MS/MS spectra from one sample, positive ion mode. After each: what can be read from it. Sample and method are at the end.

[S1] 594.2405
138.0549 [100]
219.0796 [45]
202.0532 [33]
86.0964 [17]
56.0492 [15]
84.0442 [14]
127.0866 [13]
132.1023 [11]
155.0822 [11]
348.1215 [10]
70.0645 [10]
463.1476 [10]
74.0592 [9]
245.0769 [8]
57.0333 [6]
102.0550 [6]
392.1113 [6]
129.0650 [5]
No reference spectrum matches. No confident formula. Low-mass fragments fit 138.0549 C7H8NO2+, 132.1023 C6H14NO2+, 127.0866 C6H11N2O+, 102.0550 C4H8NO2+, 86.0964 C5H12N+, 84.0442 C4H6NO+, 57.0333 C3H5O+, 56.0492 C3H6N+. Possible markers: 86.0964 (leucine or isoleucine immonium). RT 6.6 min.

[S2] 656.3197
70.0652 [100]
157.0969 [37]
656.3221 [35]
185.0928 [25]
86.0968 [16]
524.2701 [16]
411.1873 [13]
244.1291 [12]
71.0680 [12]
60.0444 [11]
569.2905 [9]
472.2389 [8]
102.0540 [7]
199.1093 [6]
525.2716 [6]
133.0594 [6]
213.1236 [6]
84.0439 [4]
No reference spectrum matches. No confident formula. Low-mass fragments fit 157.0969 C7H13N2O2+, 86.0968 C5H12N+, 70.0652 C4H8N+, 60.0444 C2H6NO+. Possible markers: 86.0968 (leucine or isoleucine immonium), 70.0652 (proline immonium). RT 6.7 min.

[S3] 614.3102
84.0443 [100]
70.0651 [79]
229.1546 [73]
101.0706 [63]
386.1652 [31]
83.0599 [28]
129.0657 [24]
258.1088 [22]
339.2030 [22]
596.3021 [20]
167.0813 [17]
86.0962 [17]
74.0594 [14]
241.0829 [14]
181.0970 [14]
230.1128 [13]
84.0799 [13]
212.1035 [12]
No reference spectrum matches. No confident formula. Low-mass fragments fit 167.0813 C8H11N2O2+, 129.0657 C5H9N2O2+, 101.0706 C4H9N2O+, 86.0962 C5H12N+, 84.0443 C4H6NO+, 83.0599 C4H7N2+, 70.0651 C4H8N+. Possible markers: 86.0962 (leucine or isoleucine immonium), 84.0443 (glutamate or glutamine fragment), 70.0651 (proline immonium). RT 6.7 min.

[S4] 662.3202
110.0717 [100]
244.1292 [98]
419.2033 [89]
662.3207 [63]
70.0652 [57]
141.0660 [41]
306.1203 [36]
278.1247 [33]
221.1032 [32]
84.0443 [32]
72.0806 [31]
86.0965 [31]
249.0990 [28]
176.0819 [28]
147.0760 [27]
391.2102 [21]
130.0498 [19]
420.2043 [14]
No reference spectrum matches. No confident formula. Low-mass fragments fit 147.0760 C5H11N2O3+, 141.0660 C6H9N2O2+, 130.0498 C5H8NO3+, 110.0717 C5H8N3+, 86.0965 C5H12N+, 84.0443 C4H6NO+, 72.0806 C4H10N+, 70.0652 C4H8N+. Possible markers: 110.0717 (histidine immonium), 86.0965 (leucine or isoleucine immonium), 84.0443 (glutamate or glutamine fragment). RT 6.7 min.

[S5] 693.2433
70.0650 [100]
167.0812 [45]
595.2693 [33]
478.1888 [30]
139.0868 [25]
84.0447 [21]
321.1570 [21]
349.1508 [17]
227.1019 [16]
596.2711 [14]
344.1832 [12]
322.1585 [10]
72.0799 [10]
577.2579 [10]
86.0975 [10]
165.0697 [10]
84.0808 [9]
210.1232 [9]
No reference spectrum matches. No confident formula. Low-mass fragments fit 167.0812 C8H11N2O2+, 139.0868 C7H11N2O+, 84.0808 C5H10N+, 84.0447 C4H6NO+, 70.0650 C4H8N+. Possible markers: 84.0447 (glutamate or glutamine fragment), 70.0650 (proline immonium). RT 6.9 min.

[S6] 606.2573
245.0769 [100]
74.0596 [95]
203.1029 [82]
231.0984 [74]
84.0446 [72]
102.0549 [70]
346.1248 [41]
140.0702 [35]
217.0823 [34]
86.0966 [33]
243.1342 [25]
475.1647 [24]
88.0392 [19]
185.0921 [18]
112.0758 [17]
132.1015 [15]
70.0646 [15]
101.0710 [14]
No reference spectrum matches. Candidate ion formulas, none certain: C32H32N9O4+ (97% of fragment height). Low-mass fragments fit 140.0702 C7H10NO2+, 132.1015 C6H14NO2+, 112.0758 C6H10NO+, 102.0549 C4H8NO2+, 101.0710 C4H9N2O+, 88.0392 C3H6NO2+, 86.0966 C5H12N+, 84.0446 C4H6NO+, 74.0596 C3H8NO+, 70.0646 C4H8N+. Possible markers: 86.0966 (leucine or isoleucine immonium), 84.0446 (glutamate or glutamine fragment). RT 6.9 min.

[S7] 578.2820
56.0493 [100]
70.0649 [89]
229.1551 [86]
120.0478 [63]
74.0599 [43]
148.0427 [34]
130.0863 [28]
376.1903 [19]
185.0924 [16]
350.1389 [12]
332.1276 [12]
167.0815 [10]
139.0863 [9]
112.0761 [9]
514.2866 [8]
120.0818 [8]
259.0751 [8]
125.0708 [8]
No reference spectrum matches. No confident formula. Low-mass fragments fit 167.0815 C8H11N2O2+, 139.0863 C7H11N2O+, 130.0863 C6H12NO2+, 125.0708 C6H9N2O+, 112.0761 C6H10NO+, 74.0599 C3H8NO+, 70.0649 C4H8N+, 56.0493 C3H6N+. Possible markers: 70.0649 (proline immonium). RT 6.9 min.

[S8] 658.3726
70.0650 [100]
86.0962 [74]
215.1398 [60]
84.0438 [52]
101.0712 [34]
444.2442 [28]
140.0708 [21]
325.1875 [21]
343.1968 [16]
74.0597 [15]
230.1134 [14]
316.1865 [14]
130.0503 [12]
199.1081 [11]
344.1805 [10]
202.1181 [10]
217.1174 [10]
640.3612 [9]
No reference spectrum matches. No confident formula. Low-mass fragments fit 140.0708 C7H10NO2+, 130.0503 C5H8NO3+, 101.0712 C4H9N2O+, 86.0962 C5H12N+, 84.0438 C4H6NO+, 74.0597 C3H8NO+, 70.0650 C4H8N+. Possible markers: 86.0962 (leucine or isoleucine immonium), 84.0438 (glutamate or glutamine fragment), 70.0650 (proline immonium). RT 7.1 min.

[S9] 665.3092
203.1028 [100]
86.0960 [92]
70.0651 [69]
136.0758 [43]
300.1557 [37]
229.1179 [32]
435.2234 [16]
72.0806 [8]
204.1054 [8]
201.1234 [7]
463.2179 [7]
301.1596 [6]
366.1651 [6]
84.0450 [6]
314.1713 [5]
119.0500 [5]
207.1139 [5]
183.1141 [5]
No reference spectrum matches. No confident formula. Low-mass fragments fit 136.0758 C8H10NO+, 86.0960 C5H12N+, 72.0806 C4H10N+, 70.0651 C4H8N+. Possible markers: 136.0758 (tyrosine immonium), 86.0960 (leucine or isoleucine immonium), 70.0651 (proline immonium). RT 7.1 min.

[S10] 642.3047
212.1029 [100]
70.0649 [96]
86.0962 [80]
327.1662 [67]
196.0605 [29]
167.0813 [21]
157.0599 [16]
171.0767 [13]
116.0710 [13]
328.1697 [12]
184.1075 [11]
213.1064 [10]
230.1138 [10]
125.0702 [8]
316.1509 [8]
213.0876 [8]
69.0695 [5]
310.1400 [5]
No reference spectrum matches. Candidate ion formulas, none certain: C22H44N9O13+ (97% of fragment height). Low-mass fragments fit 171.0767 C7H11N2O3+, 167.0813 C8H11N2O2+, 116.0710 C5H10NO2+, 86.0962 C5H12N+, 70.0649 C4H8N+, 69.0695 C5H9+. Possible markers: 86.0962 (leucine or isoleucine immonium), 70.0649 (proline immonium). RT 7.2 min.

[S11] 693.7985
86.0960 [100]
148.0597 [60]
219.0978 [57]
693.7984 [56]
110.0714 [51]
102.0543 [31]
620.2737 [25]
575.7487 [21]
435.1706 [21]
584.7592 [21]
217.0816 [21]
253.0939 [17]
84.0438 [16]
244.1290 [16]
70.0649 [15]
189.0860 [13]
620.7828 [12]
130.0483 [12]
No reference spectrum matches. No confident formula. Low-mass fragments fit 110.0714 C5H8N3+, 86.0960 C5H12N+, 84.0438 C4H6NO+, 70.0649 C4H8N+. Possible markers: 110.0714 (histidine immonium), 86.0960 (leucine or isoleucine immonium), 84.0438 (glutamate or glutamine fragment). RT 7.2 min.

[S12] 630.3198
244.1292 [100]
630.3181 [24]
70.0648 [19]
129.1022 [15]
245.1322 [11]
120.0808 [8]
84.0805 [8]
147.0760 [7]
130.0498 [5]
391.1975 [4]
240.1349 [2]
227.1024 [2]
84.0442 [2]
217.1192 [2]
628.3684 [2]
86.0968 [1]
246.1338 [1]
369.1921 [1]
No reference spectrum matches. No confident formula. Low-mass fragments fit 147.0760 C5H11N2O3+, 129.1022 C6H13N2O+, 120.0808 C8H10N+, 84.0805 C5H10N+, 70.0648 C4H8N+. Possible markers: 70.0648 (proline immonium). RT 7.3 min.

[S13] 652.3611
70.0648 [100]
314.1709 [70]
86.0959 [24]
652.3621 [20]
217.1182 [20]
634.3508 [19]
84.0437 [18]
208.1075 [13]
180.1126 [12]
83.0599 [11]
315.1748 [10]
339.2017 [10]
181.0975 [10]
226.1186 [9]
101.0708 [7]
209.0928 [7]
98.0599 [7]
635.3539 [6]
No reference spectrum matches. No confident formula. Losses from the precursor: H2O to 634.3508. Low-mass fragments fit 101.0708 C4H9N2O+, 98.0599 C5H8NO+, 86.0959 C5H12N+, 83.0599 C4H7N2+, 70.0648 C4H8N+. Possible markers: 86.0959 (leucine or isoleucine immonium), 70.0648 (proline immonium). RT 7.3 min.

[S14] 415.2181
86.0957 [100] C5H12N+
70.0654 [85] C4H8N+
84.0435 [27] C4H6NO+
69.0694 [21] C5H9+
129.1033 [21]
72.0799 [18] C4H10N+
130.0501 [17] C5H8NO3+
127.0875 [11] C6H11N2O+
159.0918 [11] C10H11N2+
128.1081 [11]
197.0691 [11] C9H11NO4+•
55.0549 [10] C4H7+
215.0792 [9]
70.0283 [9] C3H4NO+
141.0686 [9]
116.0705 [8] C5H10NO2+
225.1230 [8] C11H17N2O3+
184.1541 [8]
Ion formula probably C18H31N4O7+. This ion alone may not settle the call. Estimated probability 0.56. RT 7.6 min.

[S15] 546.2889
70.0650 [100] C4H8N+
261.1245 [53]
233.1293 [39] C13H17N2O2+
116.0706 [27] C5H10NO2+
136.0757 [25] C8H10NO+
72.0801 [22] C4H10N+
376.1861 [14] C19H26N3O5+
279.1340 [13] C14H19N2O4+
143.1171 [12] C7H15N2O+
262.1252 [8]
268.1649 [8] C13H22N3O3+
234.1330 [7]
86.0960 [6] C5H12N+
84.0439 [5] C4H6NO+
84.0798 [4] C5H10N+
215.1399 [4] C10H19N2O3+
119.0493 [4]
132.0833 [4]
Ion formula probably C22H40N7O9+. This spectrum alone may not be enough to confirm it. Estimated probability 0.51. RT 7.7 min.

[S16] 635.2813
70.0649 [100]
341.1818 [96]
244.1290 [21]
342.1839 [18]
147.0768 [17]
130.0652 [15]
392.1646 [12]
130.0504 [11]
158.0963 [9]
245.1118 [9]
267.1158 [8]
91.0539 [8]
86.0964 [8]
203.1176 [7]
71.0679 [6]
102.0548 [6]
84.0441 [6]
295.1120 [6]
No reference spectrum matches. No confident formula. Low-mass fragments fit 158.0963 C11H12N+, 147.0768 C5H11N2O3+, 130.0652 C9H8N+, 130.0504 C5H8NO3+, 102.0548 C4H8NO2+, 91.0539 C7H7+, 86.0964 C5H12N+, 84.0441 C4H6NO+, 70.0649 C4H8N+. Possible markers: 70.0649 (proline immonium). RT 7.8 min.

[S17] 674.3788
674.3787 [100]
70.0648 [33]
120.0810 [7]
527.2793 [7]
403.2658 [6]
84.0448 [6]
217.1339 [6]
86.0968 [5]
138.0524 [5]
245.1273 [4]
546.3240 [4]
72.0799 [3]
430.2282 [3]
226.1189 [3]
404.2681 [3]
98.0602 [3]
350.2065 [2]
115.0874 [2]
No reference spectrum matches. No confident formula. Low-mass fragments fit 120.0810 C8H10N+, 98.0602 C5H8NO+, 86.0968 C5H12N+, 84.0448 C4H6NO+, 70.0648 C4H8N+. Possible markers: 120.0810 (phenylalanine immonium), 84.0448 (glutamate or glutamine fragment), 70.0648 (proline immonium). RT 8.0 min.

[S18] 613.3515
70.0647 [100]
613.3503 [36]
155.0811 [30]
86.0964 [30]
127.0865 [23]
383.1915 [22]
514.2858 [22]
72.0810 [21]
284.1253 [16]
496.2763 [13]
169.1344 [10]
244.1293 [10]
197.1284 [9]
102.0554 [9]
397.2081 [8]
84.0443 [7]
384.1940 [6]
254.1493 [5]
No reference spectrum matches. No confident formula. Low-mass fragments fit 155.0811 C7H11N2O2+, 127.0865 C6H11N2O+, 102.0554 C4H8NO2+, 86.0964 C5H12N+, 84.0443 C4H6NO+, 72.0810 C4H10N+, 70.0647 C4H8N+. Possible markers: 86.0964 (leucine or isoleucine immonium), 70.0647 (proline immonium). RT 8.0 min.

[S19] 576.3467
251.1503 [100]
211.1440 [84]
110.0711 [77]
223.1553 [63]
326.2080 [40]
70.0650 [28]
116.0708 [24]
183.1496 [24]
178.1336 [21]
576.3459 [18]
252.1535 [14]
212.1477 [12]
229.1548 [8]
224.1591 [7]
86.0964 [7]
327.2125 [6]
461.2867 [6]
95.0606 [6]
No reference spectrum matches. No confident formula. Low-mass fragments fit 116.0708 C5H10NO2+, 110.0711 C5H8N3+, 95.0606 C5H7N2+, 86.0964 C5H12N+, 70.0650 C4H8N+. Possible markers: 110.0711 (histidine immonium), 70.0650 (proline immonium). RT 8.1 min.

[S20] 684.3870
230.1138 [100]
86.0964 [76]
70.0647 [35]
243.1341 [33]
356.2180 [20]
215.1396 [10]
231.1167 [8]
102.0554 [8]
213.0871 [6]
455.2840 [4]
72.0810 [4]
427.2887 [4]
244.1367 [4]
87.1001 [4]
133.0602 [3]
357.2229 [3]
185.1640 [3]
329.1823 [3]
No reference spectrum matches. No confident formula. Low-mass fragments fit 102.0554 C4H8NO2+, 86.0964 C5H12N+, 70.0647 C4H8N+. Possible markers: 86.0964 (leucine or isoleucine immonium), 70.0647 (proline immonium). RT 8.2 min.

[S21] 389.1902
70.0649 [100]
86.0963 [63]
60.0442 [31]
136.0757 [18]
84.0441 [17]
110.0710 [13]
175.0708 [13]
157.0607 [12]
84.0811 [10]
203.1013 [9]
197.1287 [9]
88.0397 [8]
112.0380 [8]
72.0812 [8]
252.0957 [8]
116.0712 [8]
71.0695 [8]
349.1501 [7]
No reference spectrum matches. No confident formula. Low-mass fragments fit 157.0607 C6H9N2O3+, 136.0757 C8H10NO+, 110.0710 C5H8N3+, 88.0397 C3H6NO2+, 86.0963 C5H12N+, 84.0811 C5H10N+, 84.0441 C4H6NO+, 72.0812 C4H10N+, 70.0649 C4H8N+, 60.0442 C2H6NO+. Possible markers: 136.0757 (tyrosine immonium), 86.0963 (leucine or isoleucine immonium), 84.0441 (glutamate or glutamine fragment). RT 8.4 min.

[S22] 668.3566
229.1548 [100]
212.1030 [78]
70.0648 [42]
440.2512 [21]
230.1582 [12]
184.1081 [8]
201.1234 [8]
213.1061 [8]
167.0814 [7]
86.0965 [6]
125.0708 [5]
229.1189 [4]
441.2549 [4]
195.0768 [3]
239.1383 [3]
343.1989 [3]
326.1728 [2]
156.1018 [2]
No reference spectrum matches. No confident formula. Low-mass fragments fit 167.0814 C8H11N2O2+, 86.0965 C5H12N+, 70.0648 C4H8N+. Possible markers: 70.0648 (proline immonium). RT 8.4 min.

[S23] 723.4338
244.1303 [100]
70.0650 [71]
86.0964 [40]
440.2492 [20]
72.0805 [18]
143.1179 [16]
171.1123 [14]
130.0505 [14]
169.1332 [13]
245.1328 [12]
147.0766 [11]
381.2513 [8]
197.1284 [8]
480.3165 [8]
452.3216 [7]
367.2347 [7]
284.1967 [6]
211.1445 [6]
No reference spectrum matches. No confident formula. Low-mass fragments fit 171.1123 C8H15N2O2+, 169.1332 C9H17N2O+, 147.0766 C5H11N2O3+, 143.1179 C7H15N2O+, 86.0964 C5H12N+, 72.0805 C4H10N+, 70.0650 C4H8N+. Possible markers: 86.0964 (leucine or isoleucine immonium), 70.0650 (proline immonium). RT 8.5 min.

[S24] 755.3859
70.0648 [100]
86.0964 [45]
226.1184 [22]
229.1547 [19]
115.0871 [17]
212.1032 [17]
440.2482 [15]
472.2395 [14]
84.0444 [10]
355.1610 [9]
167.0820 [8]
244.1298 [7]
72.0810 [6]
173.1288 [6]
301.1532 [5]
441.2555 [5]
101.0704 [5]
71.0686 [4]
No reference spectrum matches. No confident formula. Low-mass fragments fit 173.1288 C8H17N2O2+, 167.0820 C8H11N2O2+, 115.0871 C5H11N2O+, 101.0704 C4H9N2O+, 86.0964 C5H12N+, 84.0444 C4H6NO+, 72.0810 C4H10N+, 70.0648 C4H8N+. Possible markers: 86.0964 (leucine or isoleucine immonium), 70.0648 (proline immonium). RT 8.5 min.

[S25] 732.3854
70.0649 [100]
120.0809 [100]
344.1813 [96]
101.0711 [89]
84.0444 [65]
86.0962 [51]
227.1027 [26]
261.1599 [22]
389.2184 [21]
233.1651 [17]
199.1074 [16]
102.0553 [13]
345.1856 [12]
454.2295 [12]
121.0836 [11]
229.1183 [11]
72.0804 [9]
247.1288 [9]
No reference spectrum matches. Candidate ion formulas, none certain: C41H54N3O9+ (97% of fragment height). Low-mass fragments fit 120.0809 C8H10N+, 102.0553 C4H8NO2+, 101.0711 C4H9N2O+, 86.0962 C5H12N+, 84.0444 C4H6NO+, 72.0804 C4H10N+, 70.0649 C4H8N+. Possible markers: 120.0809 (phenylalanine immonium), 86.0962 (leucine or isoleucine immonium), 84.0444 (glutamate or glutamine fragment). RT 8.6 min.

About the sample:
Source: Pseudomonas aeruginosa
Instrument: timsTOF Pro
Time: grown to OD600 about 2
Method: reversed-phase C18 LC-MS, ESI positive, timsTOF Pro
Medium: LB medium
Extract: methanol
Material: bacterial cell pellet
Strain: isolate CH4681
Title: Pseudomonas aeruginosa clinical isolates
